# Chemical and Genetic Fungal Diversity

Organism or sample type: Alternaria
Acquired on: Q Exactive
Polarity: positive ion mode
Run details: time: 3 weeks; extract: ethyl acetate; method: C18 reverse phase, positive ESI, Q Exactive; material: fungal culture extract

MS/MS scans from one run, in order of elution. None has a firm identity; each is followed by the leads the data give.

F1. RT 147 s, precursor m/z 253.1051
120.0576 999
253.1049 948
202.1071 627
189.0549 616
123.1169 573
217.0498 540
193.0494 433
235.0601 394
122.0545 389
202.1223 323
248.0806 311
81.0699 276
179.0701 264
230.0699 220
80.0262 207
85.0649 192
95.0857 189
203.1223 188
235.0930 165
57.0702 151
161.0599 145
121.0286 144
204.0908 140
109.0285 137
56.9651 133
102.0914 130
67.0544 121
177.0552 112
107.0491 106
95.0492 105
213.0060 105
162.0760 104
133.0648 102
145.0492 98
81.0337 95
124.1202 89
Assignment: Tentative composition C11H18NaO5+. This ion alone may not settle the call.

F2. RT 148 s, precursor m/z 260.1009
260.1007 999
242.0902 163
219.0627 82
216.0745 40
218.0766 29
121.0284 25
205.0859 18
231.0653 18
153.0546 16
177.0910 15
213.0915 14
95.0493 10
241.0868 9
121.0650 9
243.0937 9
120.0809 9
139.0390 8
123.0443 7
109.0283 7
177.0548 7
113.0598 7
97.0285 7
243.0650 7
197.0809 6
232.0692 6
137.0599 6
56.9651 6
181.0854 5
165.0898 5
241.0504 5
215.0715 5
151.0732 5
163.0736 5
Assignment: Precursor loses H2O to 242.0902. By mass alone: 153.0546 C8H9O3+, 139.0390 C7H7O3+, 121.0650 C8H9O+, 120.0809 C8H10N+, 95.0493 C6H7O+.

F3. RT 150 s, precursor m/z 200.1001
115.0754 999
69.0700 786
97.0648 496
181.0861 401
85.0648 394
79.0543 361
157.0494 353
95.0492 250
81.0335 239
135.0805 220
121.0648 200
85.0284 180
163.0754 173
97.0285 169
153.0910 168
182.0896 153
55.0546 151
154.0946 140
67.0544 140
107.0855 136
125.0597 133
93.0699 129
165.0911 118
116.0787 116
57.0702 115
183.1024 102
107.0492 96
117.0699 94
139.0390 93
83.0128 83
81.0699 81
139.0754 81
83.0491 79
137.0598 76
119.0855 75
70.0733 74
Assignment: C10H15O4+; most likely C10H14O4 as [M+H]+. No structure assigned. The selected precursor is its M+1 isotope peak. (p = 0.89)

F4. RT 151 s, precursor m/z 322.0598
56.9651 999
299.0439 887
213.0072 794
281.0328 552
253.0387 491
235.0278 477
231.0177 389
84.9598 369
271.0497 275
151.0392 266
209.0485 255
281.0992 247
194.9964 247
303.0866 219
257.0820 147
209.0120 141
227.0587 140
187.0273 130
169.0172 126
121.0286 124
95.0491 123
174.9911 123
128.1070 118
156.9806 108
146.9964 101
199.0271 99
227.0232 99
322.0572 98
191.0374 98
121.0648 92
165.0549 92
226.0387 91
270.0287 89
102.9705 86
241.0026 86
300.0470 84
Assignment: Likely calcium adduct ion: CaC13H16NO6+. (p = 0.72)

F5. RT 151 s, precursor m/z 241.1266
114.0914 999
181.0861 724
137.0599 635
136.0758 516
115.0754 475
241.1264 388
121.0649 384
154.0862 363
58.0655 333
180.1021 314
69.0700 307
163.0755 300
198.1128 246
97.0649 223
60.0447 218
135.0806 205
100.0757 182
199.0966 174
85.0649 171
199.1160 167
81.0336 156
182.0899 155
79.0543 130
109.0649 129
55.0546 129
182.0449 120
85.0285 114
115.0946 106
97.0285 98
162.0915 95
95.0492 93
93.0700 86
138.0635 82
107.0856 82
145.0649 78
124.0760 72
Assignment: C12H18NO4+; most likely C12H17NO4 as [M+H]+. No structure assigned. The selected precursor is its M+1 isotope peak. (p = 0.70)

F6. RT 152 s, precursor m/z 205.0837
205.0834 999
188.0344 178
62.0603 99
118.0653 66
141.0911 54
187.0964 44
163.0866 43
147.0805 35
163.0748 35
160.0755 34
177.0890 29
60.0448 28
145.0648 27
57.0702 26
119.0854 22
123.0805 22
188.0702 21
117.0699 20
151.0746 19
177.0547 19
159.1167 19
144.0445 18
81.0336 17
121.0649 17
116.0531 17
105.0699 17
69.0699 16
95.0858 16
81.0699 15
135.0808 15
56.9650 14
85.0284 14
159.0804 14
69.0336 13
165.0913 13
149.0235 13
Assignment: Tentative composition C10H14NaO3+. This scan alone may not settle the call.

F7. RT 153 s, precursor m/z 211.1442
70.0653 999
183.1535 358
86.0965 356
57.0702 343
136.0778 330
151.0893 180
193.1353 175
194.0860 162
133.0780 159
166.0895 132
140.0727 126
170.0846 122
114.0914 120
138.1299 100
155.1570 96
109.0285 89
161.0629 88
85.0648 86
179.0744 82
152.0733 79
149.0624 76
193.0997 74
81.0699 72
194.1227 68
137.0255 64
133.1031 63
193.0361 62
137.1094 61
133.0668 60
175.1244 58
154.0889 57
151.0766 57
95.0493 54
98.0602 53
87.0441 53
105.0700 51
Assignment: By mass alone: 114.0914 C6H12NO+, 109.0285 C6H5O2+, 105.0700 C8H9+, 98.0602 C5H8NO+, 95.0493 C6H7O+, 87.0441 C4H7O2+, 86.0965 C5H12N+, 85.0648 C5H9O+, 81.0699 C6H9+, 70.0653 C4H8N+, 57.0702 C4H9+. Often a marker: 86.0965 (leucine or isoleucine immonium), 70.0653 (proline immonium); isomers are possible.

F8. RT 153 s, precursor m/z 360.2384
360.2381 999 C18H34NO6+ precursor
146.1177 576 C7H16NO2+
260.1494 207 C12H22NO5+
123.1169 179 C9H15+
102.0915 155 C5H12NO+
220.1181 111 C9H18NO5+
159.0652 78 C7H11O4+
106.0863 69 C4H12NO2+
81.0700 59 C6H9+
115.0390 45 C5H7O3+
84.0808 34 C5H10N+
147.1211 28
172.1334 28 C9H18NO2+
161.0597 24 C10H9O2+
62.0604 24 C2H8NO+
197.0811 20
261.1522 19
88.0758 17
85.0647 14
99.0439 14
128.1072 14
162.0632 13
124.1205 13
179.0707 12
133.0502 12
184.1698 12
228.1961 12
Assignment: C18H34NO6+; most likely C18H33NO6 as [M+H]+. No structure assigned. This scan alone may not settle the call. (p = 0.90).
Ranked candidates for C18H33NO6 [M+H]+: 10% COC(=O)CCC(=O)OCCOCCN1C(C)(C)CC(O)CC1(C)C (in silico); 6% COC(=O)CCC(=O)OC1CC(C)(C)N(OCC(C)(C)O)C(C)(C)C1; 84% something else

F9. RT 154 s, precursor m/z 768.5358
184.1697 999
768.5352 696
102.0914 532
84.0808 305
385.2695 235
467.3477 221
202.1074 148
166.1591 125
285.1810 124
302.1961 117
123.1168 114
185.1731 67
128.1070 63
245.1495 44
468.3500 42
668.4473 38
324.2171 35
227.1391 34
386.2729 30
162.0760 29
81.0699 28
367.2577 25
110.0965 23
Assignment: By mass alone: 166.1591 C11H20N+, 128.1070 C7H14NO+, 123.1168 C9H15+, 102.0914 C5H12NO+, 84.0808 C5H10N+. Often a marker: 84.0808 (lysine or pipecolate immonium); isomers are possible.

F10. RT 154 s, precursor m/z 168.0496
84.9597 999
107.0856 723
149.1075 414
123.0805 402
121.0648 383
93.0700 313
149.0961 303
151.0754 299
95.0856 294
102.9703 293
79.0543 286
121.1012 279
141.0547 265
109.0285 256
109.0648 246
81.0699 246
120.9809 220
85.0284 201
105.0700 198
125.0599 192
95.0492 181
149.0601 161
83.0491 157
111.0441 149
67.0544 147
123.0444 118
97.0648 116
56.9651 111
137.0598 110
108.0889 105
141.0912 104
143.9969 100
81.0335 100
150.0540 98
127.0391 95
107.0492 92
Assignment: By mass alone: 121.0648 C8H9O+, 109.0648 C7H9O+, 107.0492 C7H7O+, 105.0700 C8H9+, 95.0492 C6H7O+, 93.0700 C7H9+, 83.0491 C5H7O+, 81.0699 C6H9+, 81.0335 C5H5O+, 79.0543 C6H7+, 67.0544 C5H7+.

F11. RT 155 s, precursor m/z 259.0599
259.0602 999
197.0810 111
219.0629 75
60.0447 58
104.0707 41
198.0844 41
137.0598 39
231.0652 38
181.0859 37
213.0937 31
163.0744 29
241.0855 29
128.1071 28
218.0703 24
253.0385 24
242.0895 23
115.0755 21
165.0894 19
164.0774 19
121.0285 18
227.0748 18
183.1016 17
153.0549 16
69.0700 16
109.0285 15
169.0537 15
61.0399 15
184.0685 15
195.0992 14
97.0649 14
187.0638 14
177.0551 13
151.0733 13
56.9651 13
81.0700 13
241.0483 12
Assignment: Precursor loses H2O to 241.0483, CO to 231.0652. By mass alone: 153.0549 C8H9O3+, 137.0598 C8H9O2+, 115.0755 C6H11O2+, 109.0285 C6H5O2+, 104.0707 C4H10NO2+, 60.0447 C2H6NO+.

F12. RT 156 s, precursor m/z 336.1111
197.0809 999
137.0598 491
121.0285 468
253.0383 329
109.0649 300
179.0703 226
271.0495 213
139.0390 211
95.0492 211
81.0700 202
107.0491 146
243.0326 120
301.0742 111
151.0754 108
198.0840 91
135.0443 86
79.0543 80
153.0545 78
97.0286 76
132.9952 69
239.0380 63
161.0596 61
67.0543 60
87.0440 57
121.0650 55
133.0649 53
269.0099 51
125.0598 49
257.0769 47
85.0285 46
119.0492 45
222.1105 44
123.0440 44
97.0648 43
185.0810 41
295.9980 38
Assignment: Likely calcium adduct ion: CaC15H22NO5+. (p = 0.53)

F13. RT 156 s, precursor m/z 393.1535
197.0809 999 C10H13O4+
300.1091 175
216.0880 174
137.0598 150 C8H9O2+
149.0234 104 C8H5O3+
393.1516 82 C20H25O8+ precursor
198.0844 66
150.0268 59
240.0879 44
109.0649 42 C7H9O+
198.1127 42
81.0699 32
227.0227 27
253.0393 20
Assignment: Tentative composition C20H25O8+. This scan alone may not settle the call. (p = 0.82)

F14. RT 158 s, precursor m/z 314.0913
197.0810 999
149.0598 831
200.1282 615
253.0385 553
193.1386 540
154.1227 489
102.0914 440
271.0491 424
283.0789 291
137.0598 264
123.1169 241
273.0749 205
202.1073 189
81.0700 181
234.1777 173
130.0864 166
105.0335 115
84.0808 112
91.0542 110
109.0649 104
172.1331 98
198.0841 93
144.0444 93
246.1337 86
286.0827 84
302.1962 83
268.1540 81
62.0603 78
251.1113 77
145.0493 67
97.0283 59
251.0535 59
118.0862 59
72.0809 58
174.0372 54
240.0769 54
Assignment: By mass alone: 172.1331 C9H18NO2+, 154.1227 C9H16NO+, 130.0864 C6H12NO2+, 123.1169 C9H15+, 118.0862 C5H12NO2+, 109.0649 C7H9O+, 102.0914 C5H12NO+, 97.0283 C5H5O2+, 91.0542 C7H7+, 84.0808 C5H10N+, 81.0700 C6H9+, 72.0809 C4H10N+, 62.0603 C2H8NO+.

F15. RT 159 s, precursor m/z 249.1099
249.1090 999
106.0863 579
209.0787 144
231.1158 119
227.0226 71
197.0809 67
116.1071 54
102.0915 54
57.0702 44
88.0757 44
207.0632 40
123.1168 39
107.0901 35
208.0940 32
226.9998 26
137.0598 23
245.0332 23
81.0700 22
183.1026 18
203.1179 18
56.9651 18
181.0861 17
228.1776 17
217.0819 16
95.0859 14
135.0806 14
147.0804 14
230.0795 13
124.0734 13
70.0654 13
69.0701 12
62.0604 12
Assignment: The ion is C12H18NaO4+. This ion alone may not settle the call.

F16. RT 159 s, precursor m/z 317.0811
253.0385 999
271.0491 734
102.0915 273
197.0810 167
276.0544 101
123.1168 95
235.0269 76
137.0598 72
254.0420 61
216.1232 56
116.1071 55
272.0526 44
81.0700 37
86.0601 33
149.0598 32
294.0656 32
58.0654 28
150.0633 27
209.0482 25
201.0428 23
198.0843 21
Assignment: By mass alone: 137.0598 C8H9O2+, 123.1168 C9H15+, 116.1071 C6H14NO+, 102.0915 C5H12NO+.
